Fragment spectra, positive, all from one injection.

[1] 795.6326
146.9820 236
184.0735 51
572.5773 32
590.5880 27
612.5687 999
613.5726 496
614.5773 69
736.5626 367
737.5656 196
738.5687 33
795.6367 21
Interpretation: Likely formula C44H89N2O6P ([M+Na]+, ion C44H89N2NaO6P+). tR 1353 s.
Peak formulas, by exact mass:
  795.6367 precursor
  736.5626 C41H80NNaO6P+ loss of C3H9N
  146.9820 C2H5NaO4P+

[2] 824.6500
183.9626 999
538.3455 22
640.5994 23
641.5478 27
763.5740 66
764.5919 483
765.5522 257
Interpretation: Tentative composition C48H91NO7P+. A better scan would help confirm this. tR 1369 s.

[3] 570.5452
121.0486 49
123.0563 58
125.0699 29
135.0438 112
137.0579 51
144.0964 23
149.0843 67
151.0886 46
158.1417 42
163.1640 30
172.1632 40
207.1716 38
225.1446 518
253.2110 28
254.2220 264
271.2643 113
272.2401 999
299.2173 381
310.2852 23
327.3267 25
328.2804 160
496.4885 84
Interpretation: Tentative composition C35H72NO4+. A better scan would help confirm this. Some main peaks are unassigned, so the spectrum may be mixed. tR 1351 s.

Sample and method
Source: Homo sapiens
Mass spectrometer: LTQ Velos ETD
Clinical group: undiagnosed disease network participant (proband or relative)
Material: blood plasma
Method: LC-MS/MS lipidomics positive mode
Dataset: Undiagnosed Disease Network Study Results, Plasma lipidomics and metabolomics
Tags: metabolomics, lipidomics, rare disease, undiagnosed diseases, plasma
